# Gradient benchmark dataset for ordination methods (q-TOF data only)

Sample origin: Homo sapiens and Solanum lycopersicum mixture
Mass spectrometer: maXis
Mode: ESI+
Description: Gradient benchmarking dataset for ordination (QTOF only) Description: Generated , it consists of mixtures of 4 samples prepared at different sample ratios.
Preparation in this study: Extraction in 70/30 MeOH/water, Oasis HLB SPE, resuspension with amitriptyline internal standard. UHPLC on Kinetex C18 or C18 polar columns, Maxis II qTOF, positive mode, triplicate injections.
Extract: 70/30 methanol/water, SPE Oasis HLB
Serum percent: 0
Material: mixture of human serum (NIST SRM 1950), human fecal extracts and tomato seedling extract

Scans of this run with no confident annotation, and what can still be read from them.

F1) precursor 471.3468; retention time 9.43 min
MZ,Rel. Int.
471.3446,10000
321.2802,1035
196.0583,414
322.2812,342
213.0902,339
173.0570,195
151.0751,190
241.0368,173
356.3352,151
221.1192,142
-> Best ion formula, uncertain: C28H48NaO4+.

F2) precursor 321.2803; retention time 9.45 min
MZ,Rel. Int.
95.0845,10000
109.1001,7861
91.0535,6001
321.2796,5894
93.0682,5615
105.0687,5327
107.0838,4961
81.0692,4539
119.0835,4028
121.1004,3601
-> C21H37O2+; most likely C21H36O2 as [M+H]+. No structure assigned. (p = 0.90).
Candidates for C21H36O2 [M+H]+, with the chance of each: pregnanediol, CC(O)C1CCC2C3CCC4CC(O)CCC4(C)C3CCC12C (0.12); bolasterone m, CC1CC2CC(O)CCC2(C)C2CCC3(C)C(CCC3(C)O)C12 (0.06); CC12CCCC(CO)C1CCC1C2CCC2(C)C1CCC2(C)O (0.04); something else (0.78)

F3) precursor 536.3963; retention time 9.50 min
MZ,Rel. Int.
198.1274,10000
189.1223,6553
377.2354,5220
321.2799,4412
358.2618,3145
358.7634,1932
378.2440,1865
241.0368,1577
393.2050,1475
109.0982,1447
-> Unknown.

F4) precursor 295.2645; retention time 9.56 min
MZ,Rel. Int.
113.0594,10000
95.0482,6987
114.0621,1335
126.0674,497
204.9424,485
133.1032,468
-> C19H35O2+; most likely C19H34O2 as [M+H]+. No structure assigned. (p = 0.71).
Candidates for C19H34O2 [M+H]+, with the chance of each: tridecyl (2E,4E)-hexa-2,4-dienoate, CC=CC=CC(=O)OCCCCCCCCCCCCC (0.18); something else (0.82)

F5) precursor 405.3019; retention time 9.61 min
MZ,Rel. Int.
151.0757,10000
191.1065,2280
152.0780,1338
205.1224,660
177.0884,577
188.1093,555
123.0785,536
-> Best ion formula, uncertain: C25H41O4+. Another ion of the same compound would help confirm this. (p = 0.51)

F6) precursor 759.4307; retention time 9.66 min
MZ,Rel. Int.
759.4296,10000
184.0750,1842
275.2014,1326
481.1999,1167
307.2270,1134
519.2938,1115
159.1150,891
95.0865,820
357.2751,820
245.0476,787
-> No confident match or formula.

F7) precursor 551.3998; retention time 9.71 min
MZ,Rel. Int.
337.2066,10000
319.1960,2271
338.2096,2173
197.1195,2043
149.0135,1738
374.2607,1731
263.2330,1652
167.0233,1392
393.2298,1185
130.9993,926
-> No annotation.

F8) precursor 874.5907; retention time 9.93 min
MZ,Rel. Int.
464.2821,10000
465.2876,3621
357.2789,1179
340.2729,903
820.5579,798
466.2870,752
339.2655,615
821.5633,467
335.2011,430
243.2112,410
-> Tentatively CC(CCC(=O)OC1CCC2(C)C(C1)CC(O)C1C2CCC2(C)C(C(C)CCC(=O)NCCS(=O)(=O)O)CCC12)C1CCC2C3C(O)CC4CC(O)CCC4(C)C3CCC12C or a related isomer (C50H83NO9S, [M+H]+). Likely class: Steroids and steroid derivatives. (p = 0.52).
Candidates for C50H83NO9S [M+H]+, with the chance of each: CC(CCC(=O)OC1CCC2(C)C(CCC3C2CC(O)C2(C)C(C(C)CCC(=O)NCCS(=O)(=O)O)CCC32)C1)C1CCC2C3C(O)CC4CC(O)CCC4(C)C3CCC12C (0.21); CC(CCC(=O)OC1CCC2(C)C(C1)CC(O)C1C2CCC2(C)C(C(C)CCC(=O)NCCS(=O)(=O)O)CCC12)C1CCC2C3C(O)CC4CC(O)CCC4(C)C3CCC12C (0.15); CC(CCC(=O)OC1CCC2(C)C(CCC3C2CC(O)C2(C)C(C(C)CCC(=O)NCCS(=O)(=O)O)CCC32)C1)C1CCC2C3CCC4CC(O)CCC4(C)C3CC(O)C12C (in silico) (0.04); CC(CCC(=O)OC1CC2CC(O)CCC2(C)C2CCC3(C)C(C(C)CCC(=O)NCCS(=O)(=O)O)CCC3C12)C1CCC2C3C(O)CC4CC(O)CCC4(C)C3CCC12C (0.03); something else (0.57)

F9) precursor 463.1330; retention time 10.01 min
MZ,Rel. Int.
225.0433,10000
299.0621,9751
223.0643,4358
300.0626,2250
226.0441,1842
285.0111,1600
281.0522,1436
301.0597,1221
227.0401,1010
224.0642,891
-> Unknown.

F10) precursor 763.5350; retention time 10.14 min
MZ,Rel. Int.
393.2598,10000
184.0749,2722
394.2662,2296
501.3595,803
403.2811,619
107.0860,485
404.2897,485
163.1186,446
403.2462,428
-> Best ion formula, uncertain: C42H76NaO10+. (p = 0.56)

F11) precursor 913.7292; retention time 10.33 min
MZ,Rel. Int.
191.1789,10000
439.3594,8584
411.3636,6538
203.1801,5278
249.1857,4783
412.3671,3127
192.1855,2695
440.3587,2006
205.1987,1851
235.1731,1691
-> Best ion formula, uncertain: C60H97O6+. Another ion of the same compound would help confirm this.

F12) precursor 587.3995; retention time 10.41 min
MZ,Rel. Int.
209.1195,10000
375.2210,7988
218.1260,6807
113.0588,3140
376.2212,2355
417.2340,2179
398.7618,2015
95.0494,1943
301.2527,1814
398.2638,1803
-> Small ions: 95.0494 C6H7O+.

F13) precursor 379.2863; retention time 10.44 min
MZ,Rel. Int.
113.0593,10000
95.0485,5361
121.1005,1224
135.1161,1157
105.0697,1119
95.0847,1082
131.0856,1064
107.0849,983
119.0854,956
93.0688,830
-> C23H39O4+; most likely C23H38O4 as [M+H]+. No structure assigned. (p = 0.71).
Candidates for C23H38O4 [M+H]+, with the chance of each: Persenone A, CCCCCC=CCC=CCCCCCC=CC(=O)CC(O)COC(C)=O (0.49); something else (0.51)

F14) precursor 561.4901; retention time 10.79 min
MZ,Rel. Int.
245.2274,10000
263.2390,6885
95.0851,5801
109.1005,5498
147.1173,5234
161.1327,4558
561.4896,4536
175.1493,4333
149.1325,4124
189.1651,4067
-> Composition C36H65O4+; not identified further. Likely class: Fatty Acyls. (p = 1.00)

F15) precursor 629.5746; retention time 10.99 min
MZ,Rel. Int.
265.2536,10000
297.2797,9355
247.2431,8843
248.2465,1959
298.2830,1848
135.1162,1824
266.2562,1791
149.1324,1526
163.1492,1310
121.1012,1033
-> Best ion formula, uncertain: C38H77O6+. Another ion of the same compound would help confirm this.
